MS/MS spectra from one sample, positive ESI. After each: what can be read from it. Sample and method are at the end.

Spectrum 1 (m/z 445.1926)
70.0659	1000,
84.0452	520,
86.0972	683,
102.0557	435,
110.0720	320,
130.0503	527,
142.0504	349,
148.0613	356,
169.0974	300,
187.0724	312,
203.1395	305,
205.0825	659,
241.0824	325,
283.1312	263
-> By mass alone: 148.0613 C5H10NO4+, 142.0504 C6H8NO3+, 130.0503 C5H8NO3+, 110.0720 C5H8N3+, 102.0557 C4H8NO2+, 86.0972 C5H12N+, 84.0452 C4H6NO+, 70.0659 C4H8N+. Possible markers: 110.0720 (histidine immonium), 86.0972 (leucine or isoleucine immonium), 84.0452 (glutamate or glutamine fragment). Formula candidates: C18H29N4O9+ (85% of fragment height). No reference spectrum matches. RT = 5.1 min

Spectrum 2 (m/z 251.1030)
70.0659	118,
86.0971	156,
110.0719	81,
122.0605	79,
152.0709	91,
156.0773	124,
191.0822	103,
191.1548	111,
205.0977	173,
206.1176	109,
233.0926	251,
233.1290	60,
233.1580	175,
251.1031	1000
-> Best ion formula, uncertain: C12H15N2O4+. Confidence 0.80. RT = 5.1 min.
Fragment ions: 251.1031 C12H15N2O4+ precursor | 233.0926 C12H13N2O3+ | 205.0977 C11H13N2O2+ | 191.0822 C10H11N2O2+ | 152.0709 C8H10NO2+ | 122.0605 C7H8NO+ | 70.0659 C4H8N+

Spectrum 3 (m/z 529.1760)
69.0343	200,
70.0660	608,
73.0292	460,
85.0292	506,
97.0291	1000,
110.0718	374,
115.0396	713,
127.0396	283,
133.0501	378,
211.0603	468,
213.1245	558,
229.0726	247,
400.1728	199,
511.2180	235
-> By mass alone: 133.0501 C5H9O4+, 127.0396 C6H7O3+, 115.0396 C5H7O3+, 110.0718 C5H8N3+, 97.0291 C5H5O2+, 85.0292 C4H5O2+, 73.0292 C3H5O2+, 70.0660 C4H8N+, 69.0343 C4H5O+. Possible markers: 110.0718 (histidine immonium), 70.0660 (proline immonium). No confident formula. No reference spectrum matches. RT = 5.1 min

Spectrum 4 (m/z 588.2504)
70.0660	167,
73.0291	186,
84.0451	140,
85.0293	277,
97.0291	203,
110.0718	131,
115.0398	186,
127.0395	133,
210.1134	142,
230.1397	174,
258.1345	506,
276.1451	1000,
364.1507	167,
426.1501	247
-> By mass alone: 127.0395 C6H7O3+, 115.0398 C5H7O3+, 110.0718 C5H8N3+, 97.0291 C5H5O2+, 85.0293 C4H5O2+, 84.0451 C4H6NO+, 73.0291 C3H5O2+, 70.0660 C4H8N+. Possible markers: 70.0660 (proline immonium). No confident formula. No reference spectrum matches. RT = 5.1 min

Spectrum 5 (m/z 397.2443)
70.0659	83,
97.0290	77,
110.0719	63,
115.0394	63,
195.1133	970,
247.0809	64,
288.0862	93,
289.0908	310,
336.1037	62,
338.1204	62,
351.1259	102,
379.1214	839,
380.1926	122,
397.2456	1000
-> By mass alone: 115.0394 C5H7O3+, 110.0719 C5H8N3+, 97.0290 C5H5O2+, 70.0659 C4H8N+. No confident formula. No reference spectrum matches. RT = 5.1 min

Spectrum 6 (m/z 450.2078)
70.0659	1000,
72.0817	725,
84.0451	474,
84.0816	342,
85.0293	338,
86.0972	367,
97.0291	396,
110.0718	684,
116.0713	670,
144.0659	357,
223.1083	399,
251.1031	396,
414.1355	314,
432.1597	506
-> By mass alone: 144.0659 C6H10NO3+, 116.0713 C5H10NO2+, 110.0718 C5H8N3+, 97.0291 C5H5O2+, 86.0972 C5H12N+, 85.0293 C4H5O2+, 84.0816 C5H10N+, 84.0451 C4H6NO+, 70.0659 C4H8N+. Possible markers: 110.0718 (histidine immonium), 86.0972 (leucine or isoleucine immonium), 84.0816 (lysine or pipecolate immonium). Formula candidates: C18H32N3O10+ (75% of fragment height). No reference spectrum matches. RT = 5.1 min

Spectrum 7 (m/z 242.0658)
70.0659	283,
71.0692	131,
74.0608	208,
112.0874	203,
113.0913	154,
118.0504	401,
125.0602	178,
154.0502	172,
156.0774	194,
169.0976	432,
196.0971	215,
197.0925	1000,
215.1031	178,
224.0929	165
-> By mass alone: 154.0502 C7H8NO3+, 125.0602 C7H9O2+, 118.0504 C4H8NO3+, 74.0608 C3H8NO+, 70.0659 C4H8N+. Possible markers: 70.0659 (proline immonium). No confident formula. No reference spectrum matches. RT = 5.1 min

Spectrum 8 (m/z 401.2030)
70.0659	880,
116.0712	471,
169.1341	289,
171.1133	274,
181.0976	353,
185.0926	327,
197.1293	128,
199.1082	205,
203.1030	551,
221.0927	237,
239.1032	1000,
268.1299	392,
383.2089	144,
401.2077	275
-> By mass alone: 171.1133 C8H15N2O2+, 169.1341 C9H17N2O+, 116.0712 C5H10NO2+, 70.0659 C4H8N+. Possible markers: 70.0659 (proline immonium). Formula candidates: C17H29N4O7+ (93% of fragment height). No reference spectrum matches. RT = 5.1 min

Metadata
Source given for the study: cereal vinegar sediment (food)
Mass spectrometer: Q Exactive HF-X
Study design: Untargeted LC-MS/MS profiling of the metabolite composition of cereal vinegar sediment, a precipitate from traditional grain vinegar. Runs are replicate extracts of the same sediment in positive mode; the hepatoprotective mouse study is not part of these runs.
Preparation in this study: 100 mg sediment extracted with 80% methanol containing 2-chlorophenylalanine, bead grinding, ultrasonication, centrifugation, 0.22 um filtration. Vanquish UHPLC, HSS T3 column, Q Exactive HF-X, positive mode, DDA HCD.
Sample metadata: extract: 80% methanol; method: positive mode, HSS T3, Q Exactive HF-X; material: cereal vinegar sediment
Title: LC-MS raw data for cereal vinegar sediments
